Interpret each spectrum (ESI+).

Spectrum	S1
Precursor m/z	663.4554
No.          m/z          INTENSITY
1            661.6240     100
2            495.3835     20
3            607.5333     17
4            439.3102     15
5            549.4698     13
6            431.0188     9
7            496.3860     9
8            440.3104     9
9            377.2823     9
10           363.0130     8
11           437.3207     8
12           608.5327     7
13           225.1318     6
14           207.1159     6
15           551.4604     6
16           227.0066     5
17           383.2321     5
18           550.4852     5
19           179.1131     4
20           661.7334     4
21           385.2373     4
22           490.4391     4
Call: Ion formula probably C42H64O4P+. A better scan would help confirm this. It comes off at 11.9 min.

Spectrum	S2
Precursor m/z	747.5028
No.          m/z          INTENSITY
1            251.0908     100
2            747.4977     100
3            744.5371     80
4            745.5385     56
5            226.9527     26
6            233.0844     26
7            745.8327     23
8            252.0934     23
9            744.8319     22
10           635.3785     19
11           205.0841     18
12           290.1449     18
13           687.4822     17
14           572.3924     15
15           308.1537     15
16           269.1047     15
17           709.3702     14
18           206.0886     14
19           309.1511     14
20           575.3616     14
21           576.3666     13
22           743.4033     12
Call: Ion formula probably C41H72NaO10+. It comes off at 12.0 min.

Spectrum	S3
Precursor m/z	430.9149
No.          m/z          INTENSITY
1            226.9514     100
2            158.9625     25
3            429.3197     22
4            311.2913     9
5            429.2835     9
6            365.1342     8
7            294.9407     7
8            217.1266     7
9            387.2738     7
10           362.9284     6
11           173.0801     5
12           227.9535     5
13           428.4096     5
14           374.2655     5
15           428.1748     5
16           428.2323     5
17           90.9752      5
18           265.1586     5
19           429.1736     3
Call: Likely inorganic or metal-containing ion. Confidence 0.80. It comes off at 12.0 min.

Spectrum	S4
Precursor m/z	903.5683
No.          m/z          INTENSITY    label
1            227.0614     100
2            363.1011     42
3            661.6254     41
4            159.0415     26           C5H7N2O4+
5            771.2166     23
6            499.1397     22
7            635.1829     22
8            567.1654     21
9            431.1220     21
10           703.1955     20
11           575.5349     20
12           448.1256     15           C27H18N3O4+
13           771.8799     15
14           839.2823     15
15           547.5244     14
16           225.1420     11           C8H21N2O5+
17           696.1927     11
18           243.0510     11
19           325.1122     11           C13H17N4O6+
20           607.5973     11
21           500.1345     10
22           468.7667     10
Call: Ion C55H75N4O7+, likely [M+H]+ of C55H74N4O7; structure open. A better scan would help confirm this. Confidence 0.76. It comes off at 12.2 min.
Ranked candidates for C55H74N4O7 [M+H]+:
0.09 C=Cc1c(C)c2cc3nc(c4c5nc(cc6[nH]c(cc1[nH]2)c(C)c6CC)C(C)=C5C(=O)OC4(O)C(=O)OC)C(CCC(=O)OCC=C(C)CCCC(C)CCCC(C)CCCC(C)C)C3C
0.03 CCC1=C(C)C2=NC1=CC1=C(C)C3=C(O)C(O)(C(=O)OC)C(=C4NC(=CC5=NC(=C2)C(C(C)=O)=C5C)C(C)C4CCC(=O)OCC=C(C)CCCC(C)CCCC(C)CCCC(C)C)C3=N1
0.88 none of these

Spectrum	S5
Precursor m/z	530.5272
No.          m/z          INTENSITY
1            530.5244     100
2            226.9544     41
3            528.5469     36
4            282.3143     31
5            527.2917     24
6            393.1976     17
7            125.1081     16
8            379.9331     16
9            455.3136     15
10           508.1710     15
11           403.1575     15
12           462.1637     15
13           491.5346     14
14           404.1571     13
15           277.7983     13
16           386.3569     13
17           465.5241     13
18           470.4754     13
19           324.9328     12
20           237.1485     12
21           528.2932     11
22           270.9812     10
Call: Ion formula probably C34H69NNaO+. This ion alone may not settle the call. It comes off at 12.4 min.

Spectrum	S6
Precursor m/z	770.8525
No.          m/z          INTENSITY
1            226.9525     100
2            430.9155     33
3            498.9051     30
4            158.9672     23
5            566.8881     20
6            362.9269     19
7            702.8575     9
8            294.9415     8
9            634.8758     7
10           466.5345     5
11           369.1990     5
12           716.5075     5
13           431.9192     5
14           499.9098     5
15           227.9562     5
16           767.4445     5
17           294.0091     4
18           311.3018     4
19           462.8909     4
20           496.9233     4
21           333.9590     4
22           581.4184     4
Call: Reads as salt cluster ion (C11H7O18F6Na10+). Confidence 0.90. It comes off at 12.5 min.

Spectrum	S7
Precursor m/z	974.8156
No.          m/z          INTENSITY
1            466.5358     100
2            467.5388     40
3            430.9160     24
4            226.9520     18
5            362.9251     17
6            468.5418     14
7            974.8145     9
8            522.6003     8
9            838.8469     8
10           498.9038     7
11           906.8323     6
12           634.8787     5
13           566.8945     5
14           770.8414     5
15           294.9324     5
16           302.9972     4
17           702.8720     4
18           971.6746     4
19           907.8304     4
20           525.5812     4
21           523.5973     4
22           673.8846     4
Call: Ion formula probably C63H108NO6+. A better scan would help confirm this. Some main peaks are unassigned, so the spectrum may be mixed. It comes off at 12.5 min.

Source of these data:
Organism: Cyanobacteria
Mass spectrometer: maXis
Preparation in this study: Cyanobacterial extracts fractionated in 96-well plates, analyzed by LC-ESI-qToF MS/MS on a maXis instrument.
Method: LC-ESI-qToF MS/MS, maXis
Data set: Cyanobacteria
